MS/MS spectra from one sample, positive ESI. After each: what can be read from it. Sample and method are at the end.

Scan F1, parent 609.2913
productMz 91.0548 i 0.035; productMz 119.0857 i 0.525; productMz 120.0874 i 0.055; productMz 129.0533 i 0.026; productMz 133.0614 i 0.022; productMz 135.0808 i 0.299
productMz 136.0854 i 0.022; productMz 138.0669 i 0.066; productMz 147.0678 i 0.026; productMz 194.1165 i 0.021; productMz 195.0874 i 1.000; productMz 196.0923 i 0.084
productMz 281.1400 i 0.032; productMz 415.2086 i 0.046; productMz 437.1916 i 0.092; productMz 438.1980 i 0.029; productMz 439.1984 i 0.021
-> Low-mass fragments fit 135.0808 C9H11O+, 119.0857 C9H11+. No formula scored well. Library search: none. It comes off at 6.3 min.

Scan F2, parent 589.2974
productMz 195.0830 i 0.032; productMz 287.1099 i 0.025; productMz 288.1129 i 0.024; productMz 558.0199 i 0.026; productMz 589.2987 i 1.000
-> Tentative composition C30H46NaO10+. A better scan would help confirm this. It comes off at 4.9 min.

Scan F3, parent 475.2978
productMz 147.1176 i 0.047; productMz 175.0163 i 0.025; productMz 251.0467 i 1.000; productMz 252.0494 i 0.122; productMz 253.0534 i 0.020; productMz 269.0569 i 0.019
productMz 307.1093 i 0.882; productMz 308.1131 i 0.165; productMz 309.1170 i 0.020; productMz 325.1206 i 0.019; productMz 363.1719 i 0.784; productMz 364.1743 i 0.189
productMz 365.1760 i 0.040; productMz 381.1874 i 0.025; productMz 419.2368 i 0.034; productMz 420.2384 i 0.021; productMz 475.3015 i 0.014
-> Ion C28H44O4P+, likely [M+H]+ of C28H43O4P; structure open. It comes off at 8.2 min.
Peak assignments: 147.1176 = C11H15+; 251.0467 = C12H12O4P+; 307.1093 = C16H20O4P+; 363.1719 = C20H28O4P+; 475.3015 = C28H44O4P+ precursor
Ranked candidates for C28H43O4P [M+H]+: bis(2,4-ditert-butylphenyl) hydrogen phosphate, CC(C)(C)c1ccc(OP(=O)(O)Oc2ccc(C(C)(C)C)cc2C(C)(C)C)c(C(C)(C)C)c1 (0.30); bis(2,6-ditert-butylphenyl) hydrogen phosphate, CC(C)(C)c1cccc(C(C)(C)C)c1OP(=O)(O)Oc1c(C(C)(C)C)cccc1C(C)(C)C (0.07); CC(C)(C)CC(C)(C)c1ccc(OP(=O)(O)Oc2ccc(C(C)(C)CC(C)(C)C)cc2)cc1 (0.04); bis(3,5-ditert-butylphenyl) hydrogen phosphate, CC(C)(C)c1cc(OP(=O)(O)Oc2cc(C(C)(C)C)cc(C(C)(C)C)c2)cc(C(C)(C)C)c1 (0.03); something else (0.56)

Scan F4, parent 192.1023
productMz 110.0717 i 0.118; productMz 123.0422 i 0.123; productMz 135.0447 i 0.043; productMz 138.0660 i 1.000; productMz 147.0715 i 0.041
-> Tentative composition C11H14NO2+. This spectrum alone may not be enough to confirm it. Some main peaks are unassigned, so the spectrum may be mixed. It comes off at 4.4 min.

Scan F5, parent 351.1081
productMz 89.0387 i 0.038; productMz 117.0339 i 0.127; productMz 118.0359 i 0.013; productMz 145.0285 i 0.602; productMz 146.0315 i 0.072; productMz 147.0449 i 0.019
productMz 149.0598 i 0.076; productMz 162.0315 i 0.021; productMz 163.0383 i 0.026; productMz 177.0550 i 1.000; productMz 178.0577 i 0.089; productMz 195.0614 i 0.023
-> The ion is C17H19O8+. It comes off at 3.9 min.
Peak assignments: 117.0339 = C8H5O+; 145.0285 = C9H5O2+; 149.0598 = C9H9O2+; 177.0550 = C10H9O3+
Ranked candidates: 3-O-Feruloylquinic acid, COc1cc(C=CC(=O)OC2CC(O)(C(=O)O)CC(O)C2O)ccc1O as [M+H-H2O]+ (0.30); 3-Feruloyl-1,5-quinolactone, COc1cc(C=CC(=O)OC2CC3(O)CC(OC3=O)C2O)ccc1O as [M+H]+ (0.10); 4-Feruloyl-1,5-quinolactone, COc1cc(C=CC(=O)OC2C(O)CC3(O)CC2OC3=O)ccc1O as [M+H]+ (0.08); 4-Feruloylquinic acid, COc1cc(C=CC(=O)OC2C(O)CC(O)(C(=O)O)CC2O)ccc1O as [M+H-H2O]+ (0.07); COc1cc(C=CC(=O)OC2CC(C(=O)O)=CC(O)C2O)ccc1O as [M+H]+ (0.04); something else (0.41)

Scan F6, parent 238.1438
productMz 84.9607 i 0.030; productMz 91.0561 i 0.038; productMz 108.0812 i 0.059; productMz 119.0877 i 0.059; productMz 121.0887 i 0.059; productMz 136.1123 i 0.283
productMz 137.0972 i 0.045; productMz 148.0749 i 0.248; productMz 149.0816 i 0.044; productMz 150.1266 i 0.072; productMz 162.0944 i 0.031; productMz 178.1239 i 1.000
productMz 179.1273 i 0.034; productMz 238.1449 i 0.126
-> The ion is C13H20NO3+. A better scan would help confirm this. It comes off at 5.4 min.

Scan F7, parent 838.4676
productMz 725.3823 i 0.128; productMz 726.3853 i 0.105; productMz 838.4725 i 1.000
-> Tentative composition C41H65N7NaO10+. It comes off at 5.5 min.
Peak assignments: 725.3823 = C35H54N6NaO9+; 838.4725 = C41H65N7NaO10+ precursor

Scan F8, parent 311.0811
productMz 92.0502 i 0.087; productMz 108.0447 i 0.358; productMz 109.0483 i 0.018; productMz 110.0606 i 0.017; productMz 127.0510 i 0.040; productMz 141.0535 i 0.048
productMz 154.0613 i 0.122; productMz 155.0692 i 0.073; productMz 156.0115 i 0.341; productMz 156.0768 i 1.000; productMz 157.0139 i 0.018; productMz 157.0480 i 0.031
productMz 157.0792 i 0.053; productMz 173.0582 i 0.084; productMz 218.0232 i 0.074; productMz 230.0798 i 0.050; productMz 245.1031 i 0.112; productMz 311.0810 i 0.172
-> [M+H]+ of C12H14N4O4S, probably Sulfadimethoxine, COc1cc(NS(=O)(=O)c2ccc(N)cc2)nc(OC)n1. It comes off at 4.3 min.
Peak assignments: 92.0502 = C6H6N+ (piece *c1ccc(N)cc1); 108.0447 = C6H6NO+; 154.0613 = C6H8N3O2+ (piece *Nc1cc(OC)nc(OC)n1); 156.0115 = C6H6NO2S+ (piece *S(=O)(=O)c1ccc(N)cc1); 156.0768 = C6H10N3O2+ (piece *Nc1cc(OC)nc(OC)n1); 218.0232 = C6H8N3O4S+ (piece *S(=O)(=O)Nc1cc(OC)nc(OC)n1); 245.1031 = C12H13N4O2+ (H2O2S lost); 311.0810 = C12H15N4O4S+ precursor
Ranked candidates for C12H14N4O4S [M+H]+: Sulfadimethoxine, COc1cc(NS(=O)(=O)c2ccc(N)cc2)nc(OC)n1 (0.79); sulphamoprine, COc1cc(OC)nc(NS(=O)(=O)c2ccc(N)cc2)n1 (0.09); Sulfadoxine, COc1ncnc(NS(=O)(=O)c2ccc(N)cc2)c1OC (0.05); something else (0.07)

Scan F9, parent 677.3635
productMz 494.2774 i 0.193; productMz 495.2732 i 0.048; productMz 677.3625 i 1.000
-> Tentative composition C34H50N6NaO7+. It comes off at 5.5 min.

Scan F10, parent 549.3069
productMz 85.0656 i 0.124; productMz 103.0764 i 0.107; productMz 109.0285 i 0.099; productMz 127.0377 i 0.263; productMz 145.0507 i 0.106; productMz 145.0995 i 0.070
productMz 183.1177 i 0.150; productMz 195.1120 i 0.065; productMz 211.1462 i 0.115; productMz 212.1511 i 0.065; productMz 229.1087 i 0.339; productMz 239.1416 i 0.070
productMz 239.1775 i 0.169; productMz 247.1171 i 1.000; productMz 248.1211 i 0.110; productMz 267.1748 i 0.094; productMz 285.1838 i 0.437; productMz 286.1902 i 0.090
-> Low-mass fragments fit 145.0507 C7H5N4+, 109.0285 C6H5O2+. No formula scored well. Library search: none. It comes off at 5.0 min.

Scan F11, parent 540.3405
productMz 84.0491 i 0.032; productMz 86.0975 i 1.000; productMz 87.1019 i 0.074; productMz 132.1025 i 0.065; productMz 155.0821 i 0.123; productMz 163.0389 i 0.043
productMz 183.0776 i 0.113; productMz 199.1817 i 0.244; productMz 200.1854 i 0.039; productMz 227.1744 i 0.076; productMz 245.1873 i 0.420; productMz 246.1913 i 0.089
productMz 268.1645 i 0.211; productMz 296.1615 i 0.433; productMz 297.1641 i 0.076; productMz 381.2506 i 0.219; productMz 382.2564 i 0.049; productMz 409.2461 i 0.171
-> Ion C26H46N5O7+, likely [M+H]+ of C26H45N5O7; structure open. It comes off at 4.7 min.

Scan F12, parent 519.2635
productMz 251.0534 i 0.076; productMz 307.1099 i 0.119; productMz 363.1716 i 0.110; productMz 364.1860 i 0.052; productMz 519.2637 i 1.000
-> Tentative composition C24H40N4NaO5S+. Another ion of the same compound would help confirm this. It comes off at 8.2 min.
Peak assignments: 363.1716 = C17H28N2NaO3S+; 364.1860 = C18H26N3O5+; 519.2637 = C24H40N4NaO5S+ precursor

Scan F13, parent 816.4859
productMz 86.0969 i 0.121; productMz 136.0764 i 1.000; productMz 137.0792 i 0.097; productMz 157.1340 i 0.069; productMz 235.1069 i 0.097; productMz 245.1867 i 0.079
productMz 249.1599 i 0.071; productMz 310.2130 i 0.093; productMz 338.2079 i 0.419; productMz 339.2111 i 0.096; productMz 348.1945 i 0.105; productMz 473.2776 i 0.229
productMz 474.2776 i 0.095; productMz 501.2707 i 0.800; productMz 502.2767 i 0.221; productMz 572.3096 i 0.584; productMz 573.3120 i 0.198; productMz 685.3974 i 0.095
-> Ion C41H66N7O10+, likely [M+H]+ of C41H65N7O10; structure open. It comes off at 5.5 min.
Peak assignments: 86.0969 = C5H12N+; 136.0764 = C8H10NO+; 157.1340 = C8H17N2O+; 235.1069 = C12H15N2O3+; 245.1867 = C12H25N2O3+; 249.1599 = C14H21N2O2+; 310.2130 = C16H28N3O3+; 348.1945 = C21H24N4O+•; 474.2776 = C17H40N5O10+; 685.3974 = C40H53N4O6+

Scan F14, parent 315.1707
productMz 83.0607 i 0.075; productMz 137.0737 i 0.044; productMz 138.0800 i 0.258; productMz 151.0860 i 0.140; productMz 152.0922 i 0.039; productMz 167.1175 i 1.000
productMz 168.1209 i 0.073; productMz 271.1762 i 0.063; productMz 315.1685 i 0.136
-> Tentative composition C18H23N2O3+. It comes off at 5.6 min.
Peak assignments: 83.0607 = C4H7N2+; 151.0860 = C8H11N2O+; 167.1175 = C9H15N2O+; 315.1685 = C18H23N2O3+ precursor

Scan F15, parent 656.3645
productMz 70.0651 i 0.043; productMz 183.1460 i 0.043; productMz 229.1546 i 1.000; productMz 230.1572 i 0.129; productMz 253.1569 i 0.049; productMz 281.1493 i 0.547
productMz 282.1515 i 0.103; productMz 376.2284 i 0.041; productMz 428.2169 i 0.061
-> Tentative composition C34H50N5O8+. It comes off at 5.7 min.
Peak assignments: 70.0651 = C4H8N+; 229.1546 = C11H21N2O3+; 281.1493 = C14H21N2O4+; 428.2169 = C23H30N3O5+

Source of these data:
Source given for the study: food metagenome
MS platform: maXis
Method: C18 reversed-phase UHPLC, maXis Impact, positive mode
Extract: ethanol
Material: coffee
Dataset: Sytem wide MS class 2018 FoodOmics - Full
Keywords: GFOP, MS course project, food, beverage, tomato, tea
Accession: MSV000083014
